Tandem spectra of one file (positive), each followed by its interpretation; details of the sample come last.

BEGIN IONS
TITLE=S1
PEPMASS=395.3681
81.072 15
95.087 21
105.071 16
109.102 80 C8H13+
119.088 21
123.118 15
131.085 22 C10H11+
133.101 45 C10H13+
135.117 17 C10H15+
137.132 15 C10H17+
143.084 13
145.101 100 C11H13+
146.105 12
147.117 54 C11H15+
157.099 23
159.116 73 C12H15+
161.133 19 C12H17+
173.134 30
199.147 18
213.165 19 C16H21+ (loss of C13H26)
255.210 11 C19H27+ (loss of C10H20)
395.370 65 precursor
END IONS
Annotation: Tentative composition C29H47+. Confidence 0.88. Eluted at 9.8 min.
Chance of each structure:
- 19% Ikshusterol, CCC(CCC(C)C1CCC2C3C(O)C=C4CC(O)CCC4(C)C3CCC12C)C(C)C as [M+H-2H2O]+
- 4% Stigmast-4-ene-3,6-diol, CCC(CCC(C)C1CCC2C3CC(O)C4=CC(O)CCC4(C)C3CCC12C)C(C)C as [M+H-2H2O]+
- 4% CCC(CCC(C)C1CCC2C3C=CC4=CC=CCC4(C)C3CCC12C)C(C)C as [M+H]+
- 73% none of these

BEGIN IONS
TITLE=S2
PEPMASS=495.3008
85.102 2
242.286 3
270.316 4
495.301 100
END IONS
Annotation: Composition C29H45NaO3P+; not identified further. Another ion of the same compound would help confirm this. Eluted at 9.8 min.

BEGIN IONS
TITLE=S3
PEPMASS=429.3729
81.071 3
95.086 6 C7H11+
109.101 5 C8H13+
121.104 3
123.117 3 C9H15+
133.102 6 C10H13+
135.117 8 C10H15+
145.102 4 C11H13+
147.115 4
149.134 4
157.102 5 C12H13+
159.117 9 C12H15+
163.112 4 C11H15O+
173.134 3
175.112 14 C12H15O+
189.128 3 C13H17O+
229.161 3
331.298 3
393.351 7 C29H45+ (loss of 2 H2O)
411.362 17 C29H47O+ (loss of H2O)
412.366 7
429.374 100 precursor
END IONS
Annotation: Ion C29H49O2+, likely [M+H]+ of C29H48O2; structure open. Class: Steroids and steroid derivatives. Confidence 0.75. Eluted at 10.0 min.
Chance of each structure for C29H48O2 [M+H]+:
- 16% CCC(CCC(C)C1CCC2C3C(=O)C=C4CC(O)CCC4(C)C3CCC12C)C(C)C
- 6% CCC(CCC(C)C1CCC2C3C(C=O)=C4CC(O)CCC4(C)C3CCC12C)C(C)C
- 3% 1alpha-Hydroxyvitamin D5, C=C1C(=CC=C2CCCC3(C)C2CCC3C(C)CCC(CC)C(C)C)CC(O)CC1O
- 75% none of these

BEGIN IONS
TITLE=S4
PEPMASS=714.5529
233.226 4 C17H29+
245.227 5 C18H29+
250.253 10 C17H32N+
262.253 100 C18H32N+
263.256 20
272.258 6 C16H34NO2+
280.264 13 C18H34NO+
504.479 7 C33H62NO2+
516.479 25 C34H62NO2+ (loss of C6H14O7)
517.482 9
518.492 6 C34H64NO2+ (loss of C6H12O7)
534.489 18 C34H64NO3+ (loss of C6H12O6)
535.493 7
696.542 8 C40H74NO8+ (loss of H2O)
END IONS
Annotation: Tentatively the lipid HexCer 34:2;O3 (C40H75NO9, [M+H]+). Confidence 0.53. Eluted at 10.0 min.

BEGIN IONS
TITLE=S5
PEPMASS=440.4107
139.111 12 C9H15O+
296.295 5 C19H38NO+ (loss of C8H16O2)
324.327 100 C21H42NO+ (loss of C6H12O2)
325.328 31
350.344 15
352.321 32 C22H42NO2+ (loss of C5H12O)
353.323 13
390.405 5
406.404 41
407.408 18
440.413 9 precursor
END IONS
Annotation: Ion C27H54NO3+, likely [M+H]+ of C27H53NO3; structure open. Confidence 0.82. Eluted at 10.0 min.

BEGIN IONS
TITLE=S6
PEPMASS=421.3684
377.342 44 C25H45O2+ (loss of C2H4O)
378.345 12
379.353 2
403.358 4 C27H47O2+ (loss of H2O)
421.369 100 precursor
END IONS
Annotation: Tentative composition C27H49O3+. Confidence 0.59. Eluted at 10.0 min.

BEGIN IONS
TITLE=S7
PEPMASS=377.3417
71.087 3
85.102 6 C6H13+
109.099 2
111.045 19 C6H7O2+
112.047 3
113.133 2 C8H17+
123.041 2
137.056 3
292.302 2
377.342 100 precursor
END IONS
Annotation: Ion C25H45O2+, likely [M+H]+ of C25H44O2; structure open. This scan alone may not settle the call. Confidence 0.70. Eluted at 10.0 min.
Chance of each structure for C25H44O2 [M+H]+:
- 7% 4-nonadecoxyphenol, CCCCCCCCCCCCCCCCCCCOc1ccc(O)cc1
- 4% 3-nonadecoxyphenol, CCCCCCCCCCCCCCCCCCCOc1cccc(O)c1
- 89% none of these

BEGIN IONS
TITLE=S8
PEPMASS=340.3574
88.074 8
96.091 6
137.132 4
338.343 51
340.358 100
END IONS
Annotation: Tentative composition C22H46NO+. Eluted at 10.1 min.

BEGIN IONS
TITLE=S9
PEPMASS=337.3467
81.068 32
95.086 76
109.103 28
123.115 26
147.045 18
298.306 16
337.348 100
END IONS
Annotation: Composition C23H45O+; not identified further. This scan alone may not settle the call. Eluted at 10.1 min.

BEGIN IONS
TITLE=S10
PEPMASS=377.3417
85.103 4
111.044 17 C6H7O2+
377.343 100 precursor
END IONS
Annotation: [M+H]+ of C25H44O2; probably 5-Nonadecylresorcinol, CCCCCCCCCCCCCCCCCCCc1cc(O)cc(O)c1 or a near isomer. Class: Phenols. Confidence 0.75. Eluted at 10.1 min.
Chance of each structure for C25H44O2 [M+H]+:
- 75% 5-Nonadecylresorcinol, CCCCCCCCCCCCCCCCCCCc1cc(O)cc(O)c1
- 25% none of these

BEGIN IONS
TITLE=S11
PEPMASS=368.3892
88.076 2 C4H10NO+
102.091 2 C5H12NO+
114.090 1
144.134 2
172.170 4 C10H22NO+ (loss of C14H28)
200.201 4 C12H26NO+ (loss of C12H24)
256.220 1
256.264 14 C16H34NO+ (loss of C8H16)
257.266 3
368.389 100 precursor
END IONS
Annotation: Tentatively N-octylhexadecanamide, CCCCCCCCCCCCCCCC(=O)NCCCCCCCC or a related isomer (C24H49NO, [M+H]+). Class: Fatty Acyls. Confidence 0.53. Eluted at 10.3 min.
Chance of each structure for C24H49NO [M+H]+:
- 53% N-octylhexadecanamide, CCCCCCCCCCCCCCCC(=O)NCCCCCCCC
- 7% N-dodecyldodecanamide, CCCCCCCCCCCCNC(=O)CCCCCCCCCCC
- 6% amylamine-C19:0, CCCCCCCCCCCCCCCCCCC(=O)NCCCCC
- 3% 14-methyl-N-octylpentadecanamide, CCCCCCCCNC(=O)CCCCCCCCCCCCC(C)C
- 31% none of these

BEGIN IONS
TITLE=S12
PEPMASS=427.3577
137.061 13
137.098 5
149.095 11 C10H13O+
163.113 5
165.091 100 C10H13O2+
166.093 10
167.070 6
177.091 11
189.091 4
191.106 7
203.106 9
205.120 11 C11H18NaO2+
219.139 6
427.357 9 precursor
END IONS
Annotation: Tentative composition C27H48NaO2+. Another ion of the same compound would help confirm this. Confidence 0.64. Eluted at 10.3 min.

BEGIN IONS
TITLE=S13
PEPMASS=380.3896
72.044 1 C3H6NO+
128.144 1 C8H18N+
156.138 25 C9H18NO+
157.141 2
280.301 1 C19H38N+ (loss of C6H12O)
296.292 2
306.318 1
352.395 1 C24H50N+ (loss of CO)
380.389 100 precursor
END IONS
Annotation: Composition C25H50NO+; not identified further. This scan alone may not settle the call. Confidence 0.95. Eluted at 10.4 min.

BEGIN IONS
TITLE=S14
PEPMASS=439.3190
81.072 4
173.020 100 C8H6NaO3+
174.025 11
191.030 9
439.322 19 precursor
END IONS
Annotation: Ion C27H44NaO3+, likely [M+Na]+ of C27H44O3; structure open. Class: Cinnamic acids and derivatives. Another ion of the same compound would help confirm this. Confidence 0.88. Eluted at 10.5 min.

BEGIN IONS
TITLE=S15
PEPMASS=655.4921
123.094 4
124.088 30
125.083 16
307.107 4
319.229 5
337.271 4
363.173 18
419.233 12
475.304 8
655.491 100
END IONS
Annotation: Tentative composition C39H68NaO6+. This scan alone may not settle the call. Eluted at 10.5 min.

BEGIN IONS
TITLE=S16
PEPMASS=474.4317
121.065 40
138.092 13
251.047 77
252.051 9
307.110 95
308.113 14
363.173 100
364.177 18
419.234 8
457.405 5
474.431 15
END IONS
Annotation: Composition C31H56NO2+; not identified further. This scan alone may not settle the call. Much of the strong signal is not assigned to this ion. Eluted at 10.5 min.

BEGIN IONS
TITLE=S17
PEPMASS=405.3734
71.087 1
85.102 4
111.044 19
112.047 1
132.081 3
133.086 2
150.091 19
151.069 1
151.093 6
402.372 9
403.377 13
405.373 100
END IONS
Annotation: Tentatively 5-henicosylbenzene-1,3-diol, CCCCCCCCCCCCCCCCCCCCCc1cc(O)cc(O)c1 or a related isomer (C27H48O2, [M+H]+). Eluted at 10.5 min.

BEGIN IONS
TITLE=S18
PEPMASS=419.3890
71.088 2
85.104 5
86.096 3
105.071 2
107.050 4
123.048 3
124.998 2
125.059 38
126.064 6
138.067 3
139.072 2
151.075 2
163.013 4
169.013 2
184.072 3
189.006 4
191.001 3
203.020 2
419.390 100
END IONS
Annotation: Small ions: 105.071 C8H9+. Tentative formulas, best first: C28H51O2+ (31% of fragment height). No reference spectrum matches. Eluted at 10.6 min.

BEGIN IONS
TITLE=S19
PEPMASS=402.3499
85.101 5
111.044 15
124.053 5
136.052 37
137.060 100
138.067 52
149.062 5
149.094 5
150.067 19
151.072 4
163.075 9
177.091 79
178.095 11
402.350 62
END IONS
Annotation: Small ions: 85.101 C6H13+. Tentative formulas, best first: C23H49NO2P+ (70% of fragment height). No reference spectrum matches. Eluted at 10.6 min.

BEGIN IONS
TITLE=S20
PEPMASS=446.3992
106.066 33 C7H8N+
108.081 6 C7H10N+
134.061 5 C8H8NO+
137.059 24 C8H9O2+
405.374 14 C27H49O2+ (loss of C2H3N)
428.390 100 C29H50NO+ (loss of H2O)
429.393 37
430.397 6
END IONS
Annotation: Ion C29H52NO2+, likely [M+H]+ of C29H51NO2; structure open. Confidence 0.79. Eluted at 10.6 min.

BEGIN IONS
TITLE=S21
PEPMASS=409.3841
95.087 34
107.086 31 C8H11+
109.101 29 C8H13+
121.101 27 C9H13+
123.116 32
133.101 36 C10H13+
135.117 48 C10H15+
137.132 35 C10H17+
145.103 25
147.117 41 C11H15+
149.133 41 C11H17+
159.118 26 C12H15+
161.133 38 C12H17+
163.147 30
173.131 26
175.149 28 C13H19+
187.147 40
189.164 31 C14H21+
203.180 27 C15H23+
406.406 35
407.407 26
409.385 100 precursor
END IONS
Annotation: Tentative composition C30H49+. Confidence 0.76. Eluted at 10.6 min.

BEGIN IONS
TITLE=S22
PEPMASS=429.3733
135.080 6 C9H11O+
137.095 6
139.078 4
149.096 13 C10H13O+
151.075 10 C9H11O2+
163.112 17 C11H15O+
165.055 5
165.091 100 C10H13O2+
166.095 13
167.070 21
175.112 7 C12H15O+
177.090 21 C11H13O2+
191.107 21 C12H15O2+
205.122 17 C13H17O2+
219.139 12 C14H19O2+
233.152 5
426.376 6
429.373 21 precursor
END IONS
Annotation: Tentative composition C29H49O2+. Confidence 0.58. Eluted at 10.7 min.
Chance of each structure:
- 30% Cc1c(C)c2c(c(C)c1O)C=CC(C)(CCCC(C)CCCC(C)CCCC(C)C)O2 as [M+H]+
- 7% Tocopherylquinone, CC1=C(C)C(=O)C(CCC(C)(O)CCCC(C)CCCC(C)CCCC(C)C)=C(C)C1=O as [M+H-H2O]+
- 63% none of these

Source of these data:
Source given for the study: food metagenome
Mass spectrometer: maXis
Method: C18 reverse phase, positive ESI, maXis Impact HD
Material: food
Extract: ethanol-water
Study: GFOP - Food - Plate1-26;28
MassIVE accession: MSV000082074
